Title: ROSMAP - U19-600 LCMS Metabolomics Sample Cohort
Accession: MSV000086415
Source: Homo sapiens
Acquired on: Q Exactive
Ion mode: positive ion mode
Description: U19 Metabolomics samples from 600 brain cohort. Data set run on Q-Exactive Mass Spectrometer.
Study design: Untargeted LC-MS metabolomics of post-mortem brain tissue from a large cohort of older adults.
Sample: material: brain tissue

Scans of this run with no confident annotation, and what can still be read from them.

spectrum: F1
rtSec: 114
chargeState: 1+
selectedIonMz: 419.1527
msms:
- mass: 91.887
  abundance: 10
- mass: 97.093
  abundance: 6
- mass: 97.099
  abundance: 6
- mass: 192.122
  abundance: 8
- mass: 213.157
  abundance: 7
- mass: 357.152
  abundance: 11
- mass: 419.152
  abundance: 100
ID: Composition C16H28NaO11+; not identified further. This ion alone may not settle the call.

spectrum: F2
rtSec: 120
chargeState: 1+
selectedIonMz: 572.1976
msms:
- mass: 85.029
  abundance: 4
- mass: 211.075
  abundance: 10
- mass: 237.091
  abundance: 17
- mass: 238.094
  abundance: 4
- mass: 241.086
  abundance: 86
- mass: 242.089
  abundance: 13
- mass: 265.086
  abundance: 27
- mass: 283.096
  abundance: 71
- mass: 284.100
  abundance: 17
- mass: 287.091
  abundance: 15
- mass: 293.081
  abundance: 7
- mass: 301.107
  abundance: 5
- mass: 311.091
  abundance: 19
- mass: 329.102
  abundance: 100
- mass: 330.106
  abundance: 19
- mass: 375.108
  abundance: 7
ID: Likely formula C25H30O14 ([M+NH4]+, ion C25H34NO14+).

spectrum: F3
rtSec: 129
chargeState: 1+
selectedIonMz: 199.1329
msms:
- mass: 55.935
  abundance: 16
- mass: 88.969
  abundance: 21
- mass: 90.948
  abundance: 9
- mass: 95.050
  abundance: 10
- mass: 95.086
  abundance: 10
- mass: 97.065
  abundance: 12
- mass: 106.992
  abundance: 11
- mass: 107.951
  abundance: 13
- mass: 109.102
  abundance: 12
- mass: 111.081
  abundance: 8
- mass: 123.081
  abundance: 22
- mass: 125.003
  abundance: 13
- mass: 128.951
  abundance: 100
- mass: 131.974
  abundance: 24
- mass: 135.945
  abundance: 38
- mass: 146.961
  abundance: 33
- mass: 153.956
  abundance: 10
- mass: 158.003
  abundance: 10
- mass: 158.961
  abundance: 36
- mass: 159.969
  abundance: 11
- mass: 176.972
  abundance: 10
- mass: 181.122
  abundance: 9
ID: Composition C11H19O3+; not identified further. This ion alone may not settle the call. Some main peaks are unassigned, so the spectrum may be mixed.

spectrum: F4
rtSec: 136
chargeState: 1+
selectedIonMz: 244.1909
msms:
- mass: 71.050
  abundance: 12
  assignment: "C4H7O+"
- mass: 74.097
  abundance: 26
  assignment: "C4H12N+"
- mass: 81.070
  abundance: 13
  assignment: "C6H9+"
- mass: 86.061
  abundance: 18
  assignment: "C4H8NO+"
- mass: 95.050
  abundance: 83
  assignment: "C6H7O+"
- mass: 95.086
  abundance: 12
  assignment: "C7H11+"
- mass: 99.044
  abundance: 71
  assignment: "C5H7O2+"
- mass: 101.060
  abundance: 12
  assignment: "C5H9O2+"
- mass: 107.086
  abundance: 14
  assignment: "C8H11+"
- mass: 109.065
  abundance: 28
  assignment: "C7H9O+"
- mass: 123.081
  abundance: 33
  assignment: "C8H11O+"
- mass: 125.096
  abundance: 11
  assignment: "C8H13O+"
- mass: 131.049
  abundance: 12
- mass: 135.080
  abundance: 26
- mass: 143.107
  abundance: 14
  assignment: "C8H15O2+"
- mass: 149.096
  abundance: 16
  assignment: "C10H13O+ (loss of C3H13NO2)"
- mass: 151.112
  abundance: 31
  assignment: "C10H15O+ (loss of C3H11NO2)"
- mass: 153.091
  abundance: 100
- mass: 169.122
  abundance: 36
  assignment: "C10H17O2+ (loss of C3H9NO)"
- mass: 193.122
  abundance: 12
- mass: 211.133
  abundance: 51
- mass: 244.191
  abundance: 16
  assignment: "C13H26NO3+ (precursor)"
ID: Likely formula C13H25NO3 ([M+H]+, ion C13H26NO3+). (p = 0.89)

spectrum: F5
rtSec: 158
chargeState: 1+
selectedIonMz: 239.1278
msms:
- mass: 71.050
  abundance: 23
  assignment: "C4H7O+"
- mass: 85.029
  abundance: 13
  assignment: "C4H5O2+"
- mass: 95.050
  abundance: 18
  assignment: "C6H7O+"
- mass: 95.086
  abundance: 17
  assignment: "C7H11+"
- mass: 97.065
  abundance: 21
  assignment: "C6H9O+"
- mass: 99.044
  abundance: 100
  assignment: "C5H7O2+"
- mass: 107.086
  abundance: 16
  assignment: "C8H11+"
- mass: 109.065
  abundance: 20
  assignment: "C7H9O+"
- mass: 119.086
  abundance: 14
  assignment: "C9H11+"
- mass: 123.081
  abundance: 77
  assignment: "C8H11O+"
- mass: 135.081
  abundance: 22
  assignment: "C9H11O+"
- mass: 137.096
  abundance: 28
  assignment: "C9H13O+"
- mass: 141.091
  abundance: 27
  assignment: "C8H13O2+ (loss of C5H6O2)"
- mass: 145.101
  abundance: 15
  assignment: "C11H13+ (loss of C2H6O4)"
- mass: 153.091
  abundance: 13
  assignment: "C9H13O2+ (loss of C4H6O2)"
- mass: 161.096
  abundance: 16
  assignment: "C11H13O+ (loss of C2H6O3)"
- mass: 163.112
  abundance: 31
  assignment: "C11H15O+ (loss of C2H4O3)"
- mass: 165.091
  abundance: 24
  assignment: "C10H13O2+ (loss of C3H6O2)"
- mass: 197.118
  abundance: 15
  assignment: "C11H17O3+ (loss of C2H2O)"
- mass: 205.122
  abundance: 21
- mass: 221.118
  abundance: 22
  assignment: "C13H17O3+ (loss of H2O)"
- mass: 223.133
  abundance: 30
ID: Likely formula C13H18O4 ([M+H]+, ion C13H19O4+). This scan alone may not settle the call. (p = 0.70)

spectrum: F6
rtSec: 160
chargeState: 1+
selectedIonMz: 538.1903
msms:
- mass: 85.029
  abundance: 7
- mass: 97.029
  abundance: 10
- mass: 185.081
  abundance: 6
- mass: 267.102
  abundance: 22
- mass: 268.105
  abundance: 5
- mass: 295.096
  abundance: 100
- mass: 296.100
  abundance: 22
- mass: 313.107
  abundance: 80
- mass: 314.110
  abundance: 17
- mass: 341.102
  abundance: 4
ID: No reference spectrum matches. Formula: undetermined. Fragments with one fitting formula: 97.029 C5H5O2+, 85.029 C4H5O2+.

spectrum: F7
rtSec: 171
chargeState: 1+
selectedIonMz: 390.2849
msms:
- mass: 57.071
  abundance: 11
  assignment: "C4H9+"
- mass: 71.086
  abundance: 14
  assignment: "C5H11+"
- mass: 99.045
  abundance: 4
  assignment: "C5H7O2+"
- mass: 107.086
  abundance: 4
  assignment: "C8H11+"
- mass: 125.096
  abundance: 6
  assignment: "C8H13O+"
- mass: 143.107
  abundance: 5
  assignment: "C8H15O2+"
- mass: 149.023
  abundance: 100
  assignment: "C8H5O3+"
- mass: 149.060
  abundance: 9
  assignment: "C9H9O2+"
- mass: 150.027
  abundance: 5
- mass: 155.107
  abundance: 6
  assignment: "C9H15O2+"
- mass: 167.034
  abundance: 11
  assignment: "C8H7O4+"
- mass: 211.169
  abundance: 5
  assignment: "C13H23O2+"
- mass: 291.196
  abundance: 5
  assignment: "C18H27O3+ (loss of C2H13NO3)"
- mass: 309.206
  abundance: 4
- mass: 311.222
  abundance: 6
  assignment: "C18H31O4+ (loss of C2H9NO2)"
ID: Ion formula probably C20H40NO6+. This scan alone may not settle the call. (p = 0.76)

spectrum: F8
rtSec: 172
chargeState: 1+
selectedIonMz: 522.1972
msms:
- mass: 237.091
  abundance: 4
  assignment: "C16H13O2+"
- mass: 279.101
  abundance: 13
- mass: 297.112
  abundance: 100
  assignment: "C18H17O4+"
- mass: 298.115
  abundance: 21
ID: Ion formula probably C25H32NO11+. (p = 0.68)

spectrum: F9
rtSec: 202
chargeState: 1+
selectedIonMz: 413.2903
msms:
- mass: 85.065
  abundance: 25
  assignment: "C5H9O+"
- mass: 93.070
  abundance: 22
  assignment: "C7H9+"
- mass: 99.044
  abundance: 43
  assignment: "C5H7O2+"
- mass: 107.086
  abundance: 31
  assignment: "C8H11+"
- mass: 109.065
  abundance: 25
  assignment: "C7H9O+"
- mass: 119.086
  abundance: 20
  assignment: "C9H11+"
- mass: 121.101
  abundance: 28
  assignment: "C9H13+"
- mass: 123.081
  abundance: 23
  assignment: "C8H11O+"
- mass: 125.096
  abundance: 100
  assignment: "C8H13O+"
- mass: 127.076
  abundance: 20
  assignment: "C7H11O2+"
- mass: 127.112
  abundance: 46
  assignment: "C8H15O+"
- mass: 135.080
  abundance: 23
  assignment: "C9H11O+"
- mass: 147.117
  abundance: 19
  assignment: "C11H15+"
- mass: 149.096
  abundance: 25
  assignment: "C10H13O+"
- mass: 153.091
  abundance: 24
  assignment: "C9H13O2+"
- mass: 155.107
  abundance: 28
  assignment: "C9H15O2+"
- mass: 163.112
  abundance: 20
  assignment: "C11H15O+"
- mass: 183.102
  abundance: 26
  assignment: "C10H15O3+"
- mass: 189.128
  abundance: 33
  assignment: "C13H17O+"
- mass: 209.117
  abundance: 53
  assignment: "C12H17O3+"
- mass: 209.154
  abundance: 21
  assignment: "C13H21O2+"
- mass: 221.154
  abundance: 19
  assignment: "C14H21O2+"
ID: Ion formula probably C23H41O6+. (p = 0.64)

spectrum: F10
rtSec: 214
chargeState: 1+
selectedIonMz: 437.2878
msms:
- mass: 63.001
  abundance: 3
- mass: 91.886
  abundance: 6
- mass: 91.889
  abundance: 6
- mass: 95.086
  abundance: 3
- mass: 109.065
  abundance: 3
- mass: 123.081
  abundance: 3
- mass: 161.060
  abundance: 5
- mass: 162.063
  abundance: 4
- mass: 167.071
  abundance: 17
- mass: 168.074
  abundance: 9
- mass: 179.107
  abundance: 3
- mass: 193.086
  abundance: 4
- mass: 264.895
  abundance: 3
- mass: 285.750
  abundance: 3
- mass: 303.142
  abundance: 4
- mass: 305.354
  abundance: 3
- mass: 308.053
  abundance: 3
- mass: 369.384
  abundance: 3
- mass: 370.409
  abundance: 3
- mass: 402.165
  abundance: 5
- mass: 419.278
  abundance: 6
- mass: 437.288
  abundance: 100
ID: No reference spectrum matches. Formula: undetermined. Mass differences fit H2O to 419.278. Fragments with one fitting formula: 123.081 C8H11O+, 109.065 C7H9O+, 95.086 C7H11+.

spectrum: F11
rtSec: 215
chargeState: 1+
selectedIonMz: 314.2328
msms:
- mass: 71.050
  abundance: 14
  assignment: "C4H7O+"
- mass: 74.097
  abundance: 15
  assignment: "C4H12N+"
- mass: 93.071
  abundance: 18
  assignment: "C7H9+"
- mass: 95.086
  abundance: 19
  assignment: "C7H11+"
- mass: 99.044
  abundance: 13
  assignment: "C5H7O2+"
- mass: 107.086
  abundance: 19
  assignment: "C8H11+"
- mass: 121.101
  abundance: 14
  assignment: "C9H13+"
- mass: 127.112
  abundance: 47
  assignment: "C8H15O+"
- mass: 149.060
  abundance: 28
  assignment: "C9H9O2+"
- mass: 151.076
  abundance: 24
  assignment: "C9H11O2+"
- mass: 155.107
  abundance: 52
  assignment: "C9H15O2+"
- mass: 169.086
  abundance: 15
  assignment: "C9H13O3+"
- mass: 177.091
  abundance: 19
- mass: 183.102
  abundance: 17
  assignment: "C10H15O3+"
- mass: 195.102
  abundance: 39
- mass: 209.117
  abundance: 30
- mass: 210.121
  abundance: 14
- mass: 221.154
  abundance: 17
  assignment: "C14H21O2+ (loss of C3H11NO2)"
- mass: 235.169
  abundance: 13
  assignment: "C15H23O2+ (loss of C2H9NO2)"
- mass: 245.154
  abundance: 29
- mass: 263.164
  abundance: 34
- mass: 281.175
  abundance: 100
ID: Ion formula probably C17H32NO4+. (p = 0.59)

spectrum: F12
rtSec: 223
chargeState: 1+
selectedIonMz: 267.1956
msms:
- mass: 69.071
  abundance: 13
  assignment: "C5H9+"
- mass: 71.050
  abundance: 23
  assignment: "C4H7O+"
- mass: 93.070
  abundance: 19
  assignment: "C7H9+"
- mass: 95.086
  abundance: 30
  assignment: "C7H11+"
- mass: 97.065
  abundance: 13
  assignment: "C6H9O+"
- mass: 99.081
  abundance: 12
  assignment: "C6H11O+"
- mass: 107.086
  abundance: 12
  assignment: "C8H11+"
- mass: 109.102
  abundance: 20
  assignment: "C8H13+"
- mass: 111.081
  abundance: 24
  assignment: "C7H11O+"
- mass: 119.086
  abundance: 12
  assignment: "C9H11+"
- mass: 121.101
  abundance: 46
  assignment: "C9H13+"
- mass: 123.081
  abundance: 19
  assignment: "C8H11O+"
- mass: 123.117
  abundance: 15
  assignment: "C9H15+"
- mass: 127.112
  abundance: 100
  assignment: "C8H15O+"
- mass: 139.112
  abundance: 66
  assignment: "C9H15O+"
- mass: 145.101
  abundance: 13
  assignment: "C11H13+"
- mass: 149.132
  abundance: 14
  assignment: "C11H17+"
- mass: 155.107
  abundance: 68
  assignment: "C9H15O2+"
- mass: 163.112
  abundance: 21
  assignment: "C11H15O+"
- mass: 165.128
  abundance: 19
  assignment: "C11H17O+"
- mass: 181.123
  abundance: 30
  assignment: "C11H17O2+ (loss of C5H10O)"
- mass: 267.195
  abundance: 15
  assignment: "C16H27O3+ (precursor)"
ID: Likely formula C16H26O3 ([M+H]+, ion C16H27O3+). (p = 0.75)

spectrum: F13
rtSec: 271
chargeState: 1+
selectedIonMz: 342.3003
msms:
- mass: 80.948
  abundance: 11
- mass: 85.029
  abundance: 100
  assignment: "C4H5O2+"
- mass: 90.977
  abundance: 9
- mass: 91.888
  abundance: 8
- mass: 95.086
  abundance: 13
  assignment: "C7H11+"
- mass: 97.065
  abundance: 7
  assignment: "C6H9O+"
- mass: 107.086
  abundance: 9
  assignment: "C8H11+"
- mass: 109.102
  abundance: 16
  assignment: "C8H13+"
- mass: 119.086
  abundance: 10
  assignment: "C9H11+"
- mass: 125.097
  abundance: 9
  assignment: "C8H13O+"
- mass: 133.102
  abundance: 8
  assignment: "C10H13+"
- mass: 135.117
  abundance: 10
  assignment: "C10H15+"
- mass: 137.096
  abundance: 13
  assignment: "C9H13O+"
- mass: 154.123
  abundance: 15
  assignment: "C9H16NO+"
- mass: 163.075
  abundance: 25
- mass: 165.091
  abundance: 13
  assignment: "C10H13O2+"
- mass: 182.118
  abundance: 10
  assignment: "C10H16NO2+"
- mass: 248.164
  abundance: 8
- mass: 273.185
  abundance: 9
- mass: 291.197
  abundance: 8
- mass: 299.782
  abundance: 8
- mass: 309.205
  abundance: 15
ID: Ion formula probably C20H40NO3+. (p = 0.82)
